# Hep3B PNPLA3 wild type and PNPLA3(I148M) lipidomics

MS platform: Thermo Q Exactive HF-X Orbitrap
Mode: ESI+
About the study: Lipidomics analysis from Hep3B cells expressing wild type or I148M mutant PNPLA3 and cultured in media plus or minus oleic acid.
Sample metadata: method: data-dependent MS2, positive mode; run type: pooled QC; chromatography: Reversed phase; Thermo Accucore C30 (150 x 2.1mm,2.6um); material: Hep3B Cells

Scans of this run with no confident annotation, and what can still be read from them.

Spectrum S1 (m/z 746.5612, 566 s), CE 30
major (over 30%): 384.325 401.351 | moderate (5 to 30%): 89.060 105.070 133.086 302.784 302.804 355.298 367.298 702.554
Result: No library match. No formula scored well. The spectrum may be mixed.

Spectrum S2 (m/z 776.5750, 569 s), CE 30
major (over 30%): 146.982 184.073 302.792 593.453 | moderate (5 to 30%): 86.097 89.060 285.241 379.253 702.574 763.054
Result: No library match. No formula scored well. The spectrum may be mixed.

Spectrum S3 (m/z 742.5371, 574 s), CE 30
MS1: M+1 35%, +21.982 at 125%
major (over 30%): 184.073 [C5H15NO4P+] | moderate (5 to 30%): 62.049 86.097 [C5H12N+] 124.860 162.955 225.764 276.255 302.796 424.742 529.767
Result: Tentative composition C41H77NO8P+. Class: Glycerophospholipids.

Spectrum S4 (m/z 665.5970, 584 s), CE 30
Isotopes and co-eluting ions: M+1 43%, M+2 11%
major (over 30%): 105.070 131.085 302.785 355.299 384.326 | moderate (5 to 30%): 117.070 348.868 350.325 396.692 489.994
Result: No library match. No formula scored well.

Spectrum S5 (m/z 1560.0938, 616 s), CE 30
major (over 30%): 184.073 [C5H15NO4P+] | moderate (5 to 30%): 302.785 715.955 | minor (up to 5%): 289.774 366.674 390.715 520.412 704.010 1107.689 1481.629
Result: A weak lead: PC 36:5, C44H78NO8P, [2M+H]+. This ion alone may not settle the call.

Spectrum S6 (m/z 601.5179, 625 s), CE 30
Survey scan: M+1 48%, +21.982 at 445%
major (over 30%): 57.070 [C4H9+] 67.055 [C5H7+] 69.070 [C5H9+] 81.070 [C6H9+] 83.086 [C6H11+] 93.070 [C7H9+] 95.086 [C7H11+] 97.101 [C7H13+] 109.101 [C8H13+] 302.790
Result: Likely formula C39H70O5 ([M+H-H2O]+, ion C39H69O4+). Class: Glycerolipids.

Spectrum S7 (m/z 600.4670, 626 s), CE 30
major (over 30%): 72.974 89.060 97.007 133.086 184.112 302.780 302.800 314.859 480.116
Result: Ion formula C30H66NO10+; adduct and structure open. Much of the strong signal is not assigned to this ion.

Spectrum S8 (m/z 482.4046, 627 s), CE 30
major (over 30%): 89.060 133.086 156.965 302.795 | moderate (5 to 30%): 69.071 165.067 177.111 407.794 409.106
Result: Tentative composition C25H56NO7+. The call may need more than this one scan. Much of the strong signal is not assigned to this ion.

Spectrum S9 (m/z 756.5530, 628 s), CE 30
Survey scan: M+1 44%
major (over 30%): 184.073 [C5H15NO4P+] | minor (up to 5%): 86.097 [C5H12N+]
Result: Likely formula C42H78NO8P ([M+H]+, ion C42H79NO8P+). Class: Glycerophospholipids.

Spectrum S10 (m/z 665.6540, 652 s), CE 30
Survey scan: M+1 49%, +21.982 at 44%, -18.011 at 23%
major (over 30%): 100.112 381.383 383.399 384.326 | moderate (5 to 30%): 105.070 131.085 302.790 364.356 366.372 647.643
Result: Likely formula C42H84N2O3 ([M+H]+, ion C42H85N2O3+).

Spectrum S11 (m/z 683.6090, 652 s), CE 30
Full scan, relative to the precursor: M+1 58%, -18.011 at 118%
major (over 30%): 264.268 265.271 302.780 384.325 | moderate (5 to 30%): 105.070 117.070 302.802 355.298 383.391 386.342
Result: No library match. No formula scored well.

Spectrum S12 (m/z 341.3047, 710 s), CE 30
major (over 30%): 57.070 [C4H9+] 71.086 [C5H11+] 95.086 [C7H11+] 97.101 [C7H13+] 302.794 341.304 [C21H41O3+ precursor] | moderate (5 to 30%): 65.956 81.071 [C6H9+] 95.941 145.000
Result: Tentative composition C21H41O3+. Possibly formed in the source.

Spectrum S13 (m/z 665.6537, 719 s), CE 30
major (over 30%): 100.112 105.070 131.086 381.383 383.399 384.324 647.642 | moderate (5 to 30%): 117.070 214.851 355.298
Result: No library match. No formula scored well. The spectrum may be mixed.

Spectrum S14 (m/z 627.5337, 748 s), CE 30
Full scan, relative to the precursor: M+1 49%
major (over 30%): 57.071 [C4H9+] 67.055 [C5H7+] 71.086 [C5H11+] 81.070 [C6H9+] 85.102 [C6H13+] 91.055 [C7H7+] 93.070 [C7H9+] 95.086 [C7H11+] 109.102 [C8H13+] 302.781
Result: Tentative composition C41H71O4+.

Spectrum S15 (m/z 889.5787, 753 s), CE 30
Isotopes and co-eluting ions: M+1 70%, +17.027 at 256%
major (over 30%): 71.086 [C5H11+] 107.086 [C8H11+] 302.797 341.305 | moderate (5 to 30%): 67.055 [C5H7+] 81.070 [C6H9+] 85.102 [C6H13+] 93.070 [C7H9+] 95.086 [C7H11+] 702.419
Result: Tentative composition C47H86O13P+. This ion alone may not settle the call.

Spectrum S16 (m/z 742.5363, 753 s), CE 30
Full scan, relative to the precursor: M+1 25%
major (over 30%): 95.086 [C7H11+] 313.273 601.519 [C39H69O4+ (loss of C2H8NO4P)] | moderate (5 to 30%): 57.071 [C4H9+] 71.086 [C5H11+] 81.070 [C6H9+] 85.102 [C6H13+] 93.070 [C7H9+] 107.086 [C8H11+] 184.073 [C5H15NO4P+]
Result: Ion formula C41H77NO8P+; adduct and structure open. Class: Glycerophospholipids.

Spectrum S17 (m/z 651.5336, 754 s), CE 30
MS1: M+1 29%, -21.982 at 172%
major (over 30%): 57.071 [C4H9+] 67.055 [C5H7+] 71.086 [C5H11+] 79.055 [C6H7+] 81.070 [C6H9+] 85.102 [C6H13+] 91.055 [C7H7+] 93.070 [C7H9+] 95.086 [C7H11+] 117.070 [C9H9+]
Result: Tentative composition C43H71O4+.

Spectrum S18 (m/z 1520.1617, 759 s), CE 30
major (over 30%): 184.073 [C5H15NO4P+] | minor (up to 5%): 125.000
Result: Probably PC 34:1, C42H82NO8P, as [2M+H]+. This ion alone may not settle the call.

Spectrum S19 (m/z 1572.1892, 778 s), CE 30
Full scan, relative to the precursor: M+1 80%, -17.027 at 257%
major (over 30%): 184.073 [C5H15NO4P+] | minor (up to 5%): 125.000
Result: Probably PC 36:2, C44H84NO8P, as [2M+H]+. This ion alone may not settle the call.

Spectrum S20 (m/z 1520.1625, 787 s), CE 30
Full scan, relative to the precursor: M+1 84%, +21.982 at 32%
major (over 30%): 184.073 [C5H15NO4P+] | minor (up to 5%): 302.797
Result: Probably PC 34:1, C42H82NO8P, as [2M+H]+. This ion alone may not settle the call.

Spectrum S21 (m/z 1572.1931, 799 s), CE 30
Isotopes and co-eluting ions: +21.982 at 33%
major (over 30%): 184.073 [C5H15NO4P+] | moderate (5 to 30%): 210.620 210.632 302.788 | minor (up to 5%): 125.000 684.975
Result: A weak lead: PC 36:2, C44H84NO8P, [2M+H]+. This ion alone may not settle the call.

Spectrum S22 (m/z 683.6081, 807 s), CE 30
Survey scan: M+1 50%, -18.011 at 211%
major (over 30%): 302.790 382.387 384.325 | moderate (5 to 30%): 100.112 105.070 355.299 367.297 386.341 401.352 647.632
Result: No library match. No formula scored well.

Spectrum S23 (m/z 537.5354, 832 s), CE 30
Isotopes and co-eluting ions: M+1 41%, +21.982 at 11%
major (over 30%): 282.279 [C18H36NO+] | moderate (5 to 30%): 51.962 54.015 81.070 [C6H9+] 93.103 130.098 203.226 281.294 299.306 [C18H39N2O+] 302.794
Result: Tentative composition C34H69N2O2+.
Chance of each structure for C34H68N2O2 [M+H]+: N-[2-(hexadecanoylamino)ethyl]hexadecanamide, CCCCCCCCCCCCCCCC(=O)NCCNC(=O)CCCCCCCCCCCCCCC 39% | not listed 61%

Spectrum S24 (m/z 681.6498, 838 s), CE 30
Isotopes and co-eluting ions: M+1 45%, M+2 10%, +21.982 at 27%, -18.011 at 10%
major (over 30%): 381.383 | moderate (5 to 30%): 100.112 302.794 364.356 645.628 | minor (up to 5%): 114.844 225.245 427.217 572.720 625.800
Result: Ion formula C42H85N2O4+; adduct and structure open.

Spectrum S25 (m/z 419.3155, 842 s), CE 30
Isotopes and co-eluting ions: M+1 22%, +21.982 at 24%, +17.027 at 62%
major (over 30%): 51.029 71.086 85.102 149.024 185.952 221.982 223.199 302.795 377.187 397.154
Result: Tentative composition C26H43O4+. The call may need more than this one scan. Much of the strong signal is not assigned to this ion.

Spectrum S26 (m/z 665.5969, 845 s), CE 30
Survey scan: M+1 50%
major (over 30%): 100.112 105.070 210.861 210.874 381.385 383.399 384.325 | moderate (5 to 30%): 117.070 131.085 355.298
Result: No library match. No formula scored well.

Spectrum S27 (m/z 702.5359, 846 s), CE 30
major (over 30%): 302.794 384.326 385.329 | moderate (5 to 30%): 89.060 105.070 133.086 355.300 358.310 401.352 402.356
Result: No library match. No formula scored well. The spectrum may be mixed.

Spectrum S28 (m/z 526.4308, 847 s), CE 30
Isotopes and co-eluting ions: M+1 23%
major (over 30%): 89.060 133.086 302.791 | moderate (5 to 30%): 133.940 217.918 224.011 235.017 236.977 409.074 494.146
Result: Tentative composition C27H60NO8+. Much of the strong signal is not assigned to this ion.

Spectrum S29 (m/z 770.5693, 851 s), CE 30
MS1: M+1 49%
major (over 30%): 95.086 [C7H11+] 341.304 | moderate (5 to 30%): 57.071 [C4H9+] 71.086 [C5H11+] 81.070 [C6H9+] 85.102 [C6H13+] 93.070 [C7H9+] 109.101 [C8H13+] 121.101 [C9H13+] 629.548
Result: Ion formula C43H81NO8P+; adduct and structure open. Class: Glycerophospholipids.

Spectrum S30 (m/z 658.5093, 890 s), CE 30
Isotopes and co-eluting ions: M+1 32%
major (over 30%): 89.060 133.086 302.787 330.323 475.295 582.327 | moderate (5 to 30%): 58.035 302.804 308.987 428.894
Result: Tentative composition C33H72NO11+. Much of the strong signal is not assigned to this ion.

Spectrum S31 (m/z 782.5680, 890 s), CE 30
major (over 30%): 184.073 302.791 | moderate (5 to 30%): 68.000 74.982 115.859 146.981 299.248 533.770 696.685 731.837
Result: Ion formula C42H82NNaO8P+; adduct and structure open. This ion alone may not settle the call. The spectrum may be mixed.

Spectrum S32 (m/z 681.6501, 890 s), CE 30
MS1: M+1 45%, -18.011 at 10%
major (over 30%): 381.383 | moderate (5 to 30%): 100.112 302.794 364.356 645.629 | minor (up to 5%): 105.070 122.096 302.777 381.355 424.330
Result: Ion formula C42H85N2O4+; adduct and structure open.

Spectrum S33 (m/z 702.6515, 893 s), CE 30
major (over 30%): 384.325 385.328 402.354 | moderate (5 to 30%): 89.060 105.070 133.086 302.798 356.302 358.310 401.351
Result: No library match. No formula scored well. The spectrum may be mixed.

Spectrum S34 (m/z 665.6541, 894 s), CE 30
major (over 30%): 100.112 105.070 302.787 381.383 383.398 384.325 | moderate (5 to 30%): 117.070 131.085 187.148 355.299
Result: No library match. No formula scored well. The spectrum may be mixed.
